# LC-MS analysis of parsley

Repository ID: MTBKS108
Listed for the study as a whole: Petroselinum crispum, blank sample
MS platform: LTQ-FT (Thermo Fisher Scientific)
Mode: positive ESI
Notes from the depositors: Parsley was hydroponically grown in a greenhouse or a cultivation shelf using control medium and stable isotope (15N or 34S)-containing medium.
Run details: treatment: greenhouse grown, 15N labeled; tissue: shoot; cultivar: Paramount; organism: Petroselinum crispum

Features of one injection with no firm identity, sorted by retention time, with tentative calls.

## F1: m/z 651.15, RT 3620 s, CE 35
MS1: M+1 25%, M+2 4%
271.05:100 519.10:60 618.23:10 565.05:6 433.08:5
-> Ion formula C29H31O17+; adduct and structure open. This scan alone may not settle the call.

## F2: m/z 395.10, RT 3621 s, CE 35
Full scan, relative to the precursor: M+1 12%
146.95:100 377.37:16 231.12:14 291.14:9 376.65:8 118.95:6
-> Best ion formula, uncertain: C18H19O10+. The call may need more than this one scan.

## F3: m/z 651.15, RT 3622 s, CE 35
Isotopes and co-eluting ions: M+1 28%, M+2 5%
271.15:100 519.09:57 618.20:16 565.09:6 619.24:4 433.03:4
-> Ion formula C29H31O17+; adduct and structure open. This scan alone may not settle the call.

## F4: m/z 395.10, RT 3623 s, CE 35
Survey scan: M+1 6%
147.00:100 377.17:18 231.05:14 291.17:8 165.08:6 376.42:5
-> Best ion formula, uncertain: C18H19O10+. The call may need more than this one scan.

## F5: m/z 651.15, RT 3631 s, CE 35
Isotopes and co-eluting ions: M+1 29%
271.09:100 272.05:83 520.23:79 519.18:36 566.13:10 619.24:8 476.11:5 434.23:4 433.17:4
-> Best ion formula, uncertain: C29H31O17+. The call may need more than this one scan.

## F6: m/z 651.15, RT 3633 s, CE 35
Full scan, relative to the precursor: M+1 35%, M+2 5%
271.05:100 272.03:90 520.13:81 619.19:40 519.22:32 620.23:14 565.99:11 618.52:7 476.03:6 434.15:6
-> Ion formula C29H31O17+; adduct and structure open. This scan alone may not settle the call.

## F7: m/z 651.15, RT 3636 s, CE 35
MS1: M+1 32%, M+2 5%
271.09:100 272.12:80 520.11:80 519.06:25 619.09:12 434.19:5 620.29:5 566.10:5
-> Ion formula C29H31O17+; adduct and structure open. This scan alone may not settle the call.

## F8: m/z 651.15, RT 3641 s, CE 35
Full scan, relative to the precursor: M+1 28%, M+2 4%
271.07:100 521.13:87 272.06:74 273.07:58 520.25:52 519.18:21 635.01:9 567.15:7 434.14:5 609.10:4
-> Ion formula C29H31O17+; adduct and structure open. This scan alone may not settle the call.

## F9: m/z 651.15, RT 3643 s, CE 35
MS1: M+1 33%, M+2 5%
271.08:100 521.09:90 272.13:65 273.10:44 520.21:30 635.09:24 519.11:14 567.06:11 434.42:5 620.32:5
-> Ion formula C29H31O17+; adduct and structure open. This scan alone may not settle the call.

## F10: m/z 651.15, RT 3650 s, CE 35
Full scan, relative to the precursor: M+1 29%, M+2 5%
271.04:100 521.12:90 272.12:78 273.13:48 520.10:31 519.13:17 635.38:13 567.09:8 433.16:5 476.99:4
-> Ion formula C29H31O17+; adduct and structure open. This scan alone may not settle the call.

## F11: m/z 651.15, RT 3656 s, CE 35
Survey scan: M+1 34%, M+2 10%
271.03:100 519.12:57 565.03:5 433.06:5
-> Ion formula C29H31O17+; adduct and structure open. This scan alone may not settle the call.

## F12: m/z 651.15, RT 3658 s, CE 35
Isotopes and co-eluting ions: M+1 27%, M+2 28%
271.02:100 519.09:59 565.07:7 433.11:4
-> Ion formula C29H31O17+; adduct and structure open. This scan alone may not settle the call.

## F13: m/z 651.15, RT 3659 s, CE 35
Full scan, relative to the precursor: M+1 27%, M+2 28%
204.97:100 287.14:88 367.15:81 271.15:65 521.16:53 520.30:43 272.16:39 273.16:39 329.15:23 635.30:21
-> Ion formula C29H31O17+; adduct and structure open. This scan alone may not settle the call.

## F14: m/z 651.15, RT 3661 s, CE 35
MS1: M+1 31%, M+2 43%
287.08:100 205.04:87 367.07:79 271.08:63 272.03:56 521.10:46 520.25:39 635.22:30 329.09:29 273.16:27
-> Ion formula C29H31O17+; adduct and structure open. This scan alone may not settle the call.

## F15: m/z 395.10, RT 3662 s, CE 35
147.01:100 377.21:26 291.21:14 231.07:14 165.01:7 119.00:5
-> Best ion formula, uncertain: C18H19O10+. The call may need more than this one scan.

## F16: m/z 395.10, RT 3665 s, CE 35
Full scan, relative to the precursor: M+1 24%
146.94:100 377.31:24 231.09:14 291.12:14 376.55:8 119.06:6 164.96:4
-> Best ion formula, uncertain: C18H19O10+. The call may need more than this one scan.

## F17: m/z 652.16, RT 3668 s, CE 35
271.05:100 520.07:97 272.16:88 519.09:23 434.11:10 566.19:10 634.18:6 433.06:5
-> Best ion formula, uncertain: C29H31O17+. What was isolated is the M+1 isotope of that ion.

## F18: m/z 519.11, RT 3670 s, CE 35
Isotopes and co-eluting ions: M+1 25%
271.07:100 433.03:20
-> Ion formula C24H23O13+; adduct and structure open. This scan alone may not settle the call.

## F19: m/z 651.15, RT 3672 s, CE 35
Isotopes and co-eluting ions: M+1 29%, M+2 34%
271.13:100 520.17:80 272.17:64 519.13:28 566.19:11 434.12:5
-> Ion formula C29H31O17+; adduct and structure open. This scan alone may not settle the call.

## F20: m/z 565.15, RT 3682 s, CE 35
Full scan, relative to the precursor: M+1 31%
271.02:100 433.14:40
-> Best ion formula, uncertain: C26H29O14+. The call may need more than this one scan.

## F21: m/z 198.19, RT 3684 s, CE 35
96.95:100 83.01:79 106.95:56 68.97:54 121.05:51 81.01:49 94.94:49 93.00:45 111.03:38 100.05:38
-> Best ion formula, uncertain: C12H24NO+. The call may need more than this one scan.

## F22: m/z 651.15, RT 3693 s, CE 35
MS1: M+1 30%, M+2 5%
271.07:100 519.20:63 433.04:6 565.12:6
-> Ion formula C29H31O17+; adduct and structure open. This scan alone may not settle the call.

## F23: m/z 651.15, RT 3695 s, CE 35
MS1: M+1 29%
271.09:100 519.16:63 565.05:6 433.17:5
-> Ion formula C29H31O17+; adduct and structure open. This scan alone may not settle the call.

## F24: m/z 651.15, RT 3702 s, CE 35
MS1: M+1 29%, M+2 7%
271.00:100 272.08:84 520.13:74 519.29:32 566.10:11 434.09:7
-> Ion C29H31O17+, likely [M+H]+ of C29H30O17; structure open. This scan alone may not settle the call.

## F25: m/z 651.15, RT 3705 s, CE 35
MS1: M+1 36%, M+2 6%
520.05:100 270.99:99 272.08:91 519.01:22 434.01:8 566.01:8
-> Ion formula C29H31O17+; adduct and structure open. This scan alone may not settle the call.

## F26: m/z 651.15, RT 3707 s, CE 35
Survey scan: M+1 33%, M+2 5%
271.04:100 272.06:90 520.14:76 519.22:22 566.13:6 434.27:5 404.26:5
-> Ion formula C29H31O17+; adduct and structure open. This scan alone may not settle the call.

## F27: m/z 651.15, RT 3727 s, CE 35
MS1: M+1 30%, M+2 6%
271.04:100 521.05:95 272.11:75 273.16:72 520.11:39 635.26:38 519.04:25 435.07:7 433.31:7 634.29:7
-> Ion formula C29H31O17+; adduct and structure open. This scan alone may not settle the call.

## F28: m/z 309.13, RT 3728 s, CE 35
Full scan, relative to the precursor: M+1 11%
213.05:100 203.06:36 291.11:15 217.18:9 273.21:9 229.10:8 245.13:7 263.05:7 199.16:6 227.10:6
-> Ion formula C16H21O6+; adduct and structure open. This scan alone may not settle the call.

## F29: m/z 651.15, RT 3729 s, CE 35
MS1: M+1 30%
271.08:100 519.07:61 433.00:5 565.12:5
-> Ion formula C29H31O17+; adduct and structure open. This scan alone may not settle the call.

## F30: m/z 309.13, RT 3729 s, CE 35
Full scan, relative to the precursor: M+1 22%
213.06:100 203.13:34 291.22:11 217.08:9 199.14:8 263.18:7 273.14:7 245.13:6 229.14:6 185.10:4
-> Ion formula C16H21O6+; adduct and structure open. This scan alone may not settle the call.

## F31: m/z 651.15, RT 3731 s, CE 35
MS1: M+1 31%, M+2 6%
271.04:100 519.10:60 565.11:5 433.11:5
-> Ion formula C29H31O17+; adduct and structure open. This scan alone may not settle the call.

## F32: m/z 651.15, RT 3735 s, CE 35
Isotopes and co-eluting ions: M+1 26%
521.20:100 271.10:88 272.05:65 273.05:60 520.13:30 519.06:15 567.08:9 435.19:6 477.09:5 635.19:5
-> Ion formula C29H31O17+; adduct and structure open. This scan alone may not settle the call.

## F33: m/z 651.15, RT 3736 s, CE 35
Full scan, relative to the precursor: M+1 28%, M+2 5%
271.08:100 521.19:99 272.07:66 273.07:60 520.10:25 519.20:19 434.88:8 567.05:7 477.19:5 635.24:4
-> Ion formula C29H31O17+; adduct and structure open. This scan alone may not settle the call.

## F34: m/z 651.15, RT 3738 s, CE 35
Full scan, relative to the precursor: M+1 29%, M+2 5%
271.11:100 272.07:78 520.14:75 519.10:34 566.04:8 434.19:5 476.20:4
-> Best ion formula, uncertain: C29H31O17+. The call may need more than this one scan.
